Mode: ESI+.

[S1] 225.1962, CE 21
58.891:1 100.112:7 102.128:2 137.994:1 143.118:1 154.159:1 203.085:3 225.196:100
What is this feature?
Best ion formula, uncertain: C13H25N2O+. RT = 5.3 min.
Ranked candidates for C13H24N2O [M+H]+: Dicyclohexylurea, O=C(NC1CCCCC1)NC1CCCCC1: 20%; other: 80%
Peak formulas, by exact mass: 100.112 = C6H14N+ loss of C7H11NO; 102.128 = C6H16N+ loss of C7H9NO; 143.118 = C7H15N2O+ loss of C6H10; 154.159 = C10H20N+ loss of C3H5NO; 225.196 = C13H25N2O+ (precursor)

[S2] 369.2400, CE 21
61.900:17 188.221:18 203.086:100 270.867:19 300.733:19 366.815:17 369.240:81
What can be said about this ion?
The ion is C19H38KO4+. Another ion of the same compound would help confirm this. RT = 5.3 min

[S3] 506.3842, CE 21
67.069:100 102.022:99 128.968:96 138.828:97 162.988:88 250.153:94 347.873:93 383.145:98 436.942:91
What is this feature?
Best ion formula, uncertain: C30H52NO5+. A better scan would help confirm this. Much of the strong signal is not assigned to this ion. RT = 5.3 min

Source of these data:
Organism or sample type: Homo sapiens; human cytomegalovirus
MS platform: Thermo Orbitrap Exploris 240
Preparation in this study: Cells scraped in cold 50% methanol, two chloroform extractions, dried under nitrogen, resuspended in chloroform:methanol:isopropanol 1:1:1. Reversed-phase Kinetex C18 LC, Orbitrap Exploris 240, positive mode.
Method: positive mode, reversed phase C18
Dose: 100 ug/mL
Treatment: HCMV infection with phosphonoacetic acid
Material: cultured primary fibroblast cells
Strain: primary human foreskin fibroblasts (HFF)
Time: 72 hours post infection
Title: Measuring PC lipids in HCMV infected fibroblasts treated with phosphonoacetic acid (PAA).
